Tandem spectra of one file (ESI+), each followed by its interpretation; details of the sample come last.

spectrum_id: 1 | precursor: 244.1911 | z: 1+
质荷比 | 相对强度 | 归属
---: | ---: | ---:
81.070 | 16.4 | C6H9+
83.086 | 9.6 | C6H11+
86.096 | 7.8 | C5H12N+
91.893 | 10.4 | 
95.086 | 10.6 | C7H11+
109.101 | 10.1 | C8H13+
121.101 | 7.9 | C9H13+
123.080 | 7.8 | C8H11O+
126.128 | 8.1 | C8H16N+
163.148 | 18.2 | C12H19+ (loss of CH7NO3)
173.133 | 9.1 | C13H17+ (loss of H9NO3)
180.175 | 22.9 | C12H22N+ (loss of CH2O2 + H2O)
208.170 | 18.6 | C13H22NO+ (loss of 2 H2O)
209.154 | 8.3 | C13H21O2+ (loss of H2O + NH3)
226.180 | 100.0 | C13H24NO2+ (loss of H2O)
226.217 | 29.3 | 
227.164 | 9.1 | C13H23O3+ (loss of NH3)
227.184 | 20.1 | 
//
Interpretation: C13H26NO3+; most likely C13H25NO3 as [M+H]+. No structure assigned. This scan alone may not settle the call. Retention time: 232 s.
Possible structures for C13H25NO3 [M+H]+ (probability): 12-formamidododecanoic acid, O=CNCCCCCCCCCCCC(=O)O (0.18); N-Undecanoylglycine, CCCCCCCCCCC(=O)NCC(=O)O (0.09); not listed (0.73)

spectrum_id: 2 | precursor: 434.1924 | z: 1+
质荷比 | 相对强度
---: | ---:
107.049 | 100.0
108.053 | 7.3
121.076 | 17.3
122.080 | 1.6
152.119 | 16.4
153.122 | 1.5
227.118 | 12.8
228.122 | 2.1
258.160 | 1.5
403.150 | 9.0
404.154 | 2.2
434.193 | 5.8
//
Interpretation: Ranked ion formulas (unconfirmed): C21H28N3O7+, score 0.73. The first would be C21H27N3O7 as [M+H]+. If C21H28N3O7+: fragment formulas: 403.150 C20H23N2O7+, 227.118 C14H15N2O+, 152.119 C8H14N3+, 121.076 C7H9N2+, 107.049 C7H7O+. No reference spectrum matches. Retention time: 24 s.

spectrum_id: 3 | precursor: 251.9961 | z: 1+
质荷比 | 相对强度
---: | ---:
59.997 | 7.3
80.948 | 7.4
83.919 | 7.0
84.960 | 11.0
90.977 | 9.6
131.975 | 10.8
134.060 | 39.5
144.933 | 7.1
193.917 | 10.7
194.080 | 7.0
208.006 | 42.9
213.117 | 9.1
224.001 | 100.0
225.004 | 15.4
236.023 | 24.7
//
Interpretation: Precursor loses CO to 224.001, CO2 to 208.006. No formula scored well. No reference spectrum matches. Retention time: 49 s.

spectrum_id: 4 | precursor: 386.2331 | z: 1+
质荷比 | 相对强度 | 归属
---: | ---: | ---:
74.097 | 6.4 | 
80.948 | 8.5 | 
86.112 | 6.6 | 
90.977 | 14.1 | 
91.892 | 9.4 | 
105.070 | 8.7 | C8H9+
117.070 | 16.3 | C9H9+
131.086 | 28.5 | C10H11+
163.011 | 6.7 | 
173.133 | 39.7 | C13H17+
174.136 | 9.8 | 
274.310 | 6.7 | 
277.195 | 16.9 | C21H25+
278.199 | 7.8 | 
323.201 | 100.0 | C22H27O2+ (loss of CH5NO2)
324.204 | 30.2 | 
355.182 | 7.0 | 
355.362 | 7.3 | 
//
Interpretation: Tentatively CC(C(=O)O)c1ccc(CCCCCc2ccc(C(C)C(=O)O)cc2)cc1 (C23H28O4, [M+NH4]+). Retention time: 305 s.
Possible structures for C23H28O4 [M+NH4]+ (probability): CC(C(=O)O)c1ccc(CCCCCc2ccc(C(C)C(=O)O)cc2)cc1 (0.51); 2-[4-[7-[4-(carboxymethyl)phenyl]heptyl]phenyl]acetic acid, O=C(O)Cc1ccc(CCCCCCCc2ccc(CC(=O)O)cc2)cc1 (0.09); CC(C(=O)O)c1ccc(CC(C)(C)Cc2ccc(C(C)C(=O)O)cc2)cc1 (0.05); not listed (0.35)

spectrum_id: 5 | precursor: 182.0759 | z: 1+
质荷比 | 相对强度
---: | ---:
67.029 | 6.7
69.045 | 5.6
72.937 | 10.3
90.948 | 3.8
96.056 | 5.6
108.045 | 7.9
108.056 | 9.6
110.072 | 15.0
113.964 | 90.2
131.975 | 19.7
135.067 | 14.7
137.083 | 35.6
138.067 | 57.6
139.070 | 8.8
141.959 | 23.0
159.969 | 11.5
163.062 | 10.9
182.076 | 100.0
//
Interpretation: Reads as iron adduct ion (FeC9H18+). Retention time: 41 s.

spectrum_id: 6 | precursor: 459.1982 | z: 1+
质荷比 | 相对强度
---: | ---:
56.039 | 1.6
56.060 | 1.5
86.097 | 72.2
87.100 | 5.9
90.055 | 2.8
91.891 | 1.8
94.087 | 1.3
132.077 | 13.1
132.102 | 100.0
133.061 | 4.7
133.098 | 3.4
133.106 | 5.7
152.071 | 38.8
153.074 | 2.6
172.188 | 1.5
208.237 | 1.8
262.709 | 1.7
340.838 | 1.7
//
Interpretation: By mass alone: 152.071 C8H10NO2+, 132.102 C6H14NO2+, 86.097 C5H12N+. Ranked ion formulas (unconfirmed): C20H31N2O10+, score 0.26. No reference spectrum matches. Retention time: 28 s.

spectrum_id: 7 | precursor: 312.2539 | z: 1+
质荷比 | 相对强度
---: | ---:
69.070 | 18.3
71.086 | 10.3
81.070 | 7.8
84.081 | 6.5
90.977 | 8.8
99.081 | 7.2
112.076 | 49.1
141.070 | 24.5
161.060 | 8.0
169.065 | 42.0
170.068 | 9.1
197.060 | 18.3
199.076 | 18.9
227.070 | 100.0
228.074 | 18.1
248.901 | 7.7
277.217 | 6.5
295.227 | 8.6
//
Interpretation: The ion is C18H34NO3+. Retention time: 300 s.

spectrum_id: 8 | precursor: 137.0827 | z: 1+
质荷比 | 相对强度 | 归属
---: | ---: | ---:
54.034 | 12.0 | C3H4N+ (loss of C3H5N3)
55.030 | 24.4 | C2H3N2+ (loss of C4H6N2)
56.050 | 49.0 | C3H6N+ (loss of C3H3N3)
68.050 | 20.0 | C4H6N+ (loss of C2H3N3)
69.045 | 20.5 | C3H5N2+ (loss of C3H4N2)
81.045 | 11.4 | C4H5N2+ (loss of C2H4N2)
83.061 | 22.1 | C4H7N2+ (loss of C2H2N2)
95.060 | 50.5 | C5H7N2+ (loss of CH2N2)
96.056 | 95.8 | C4H6N3+ (loss of C2H3N)
96.068 | 15.2 | 
97.040 | 14.8 | 
97.076 | 33.5 | C5H9N2+ (loss of CN2)
98.071 | 13.6 | C4H8N3+ (loss of C2HN)
109.076 | 25.2 | 
110.072 | 19.0 | C5H8N3+ (loss of HCN)
111.056 | 100.0 | 
121.076 | 23.6 | 
137.083 | 56.4 | C6H9N4+ precursor
//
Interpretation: The ion is C6H9N4+. Retention time: 444 s.

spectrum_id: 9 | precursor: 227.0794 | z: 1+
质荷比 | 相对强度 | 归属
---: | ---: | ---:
90.977 | 16.1 | 
96.006 | 23.7 | C2H3NNaO2+
107.049 | 53.1 | C7H7O+
108.053 | 3.0 | 
114.092 | 15.5 | 
118.974 | 1.7 | 
121.076 | 100.0 | C7H9N2+
122.080 | 6.9 | 
139.871 | 1.6 | 
158.964 | 2.2 | 
163.940 | 5.3 | 
181.951 | 2.1 | 
182.058 | 17.1 | C10H9NNaO+ (loss of CH3NO)
183.061 | 2.0 | 
186.957 | 2.2 | 
210.053 | 21.5 | C11H9NNaO2+ (loss of NH3)
211.057 | 2.6 | 
227.079 | 73.5 | C11H12N2NaO2+ precursor
//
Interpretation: C11H12N2NaO2+; most likely C11H12N2O2 as [M+Na]+. No structure assigned. Retention time: 63 s.
Possible structures for C11H12N2O2 [M+Na]+ (probability): Tryptophan, NC(Cc1c[nH]c2ccccc12)C(=O)O (0.39); Isotryptophan, NC(Cc1cc2ccccc2[nH]1)C(=O)O (0.03); not listed (0.58)

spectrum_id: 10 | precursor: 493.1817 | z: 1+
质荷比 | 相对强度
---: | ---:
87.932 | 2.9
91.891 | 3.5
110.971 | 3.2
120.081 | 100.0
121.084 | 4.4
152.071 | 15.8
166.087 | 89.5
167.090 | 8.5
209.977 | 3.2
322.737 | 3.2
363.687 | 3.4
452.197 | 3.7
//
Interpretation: By mass alone: 152.071 C8H10NO2+, 120.081 C8H10N+. No formula scored well. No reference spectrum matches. Retention time: 32 s.

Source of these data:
Species: Homo sapiens
MS platform: Q Exactive
Material: serum
Data set: U19 T1000 Serum Untargeted Metabolomics
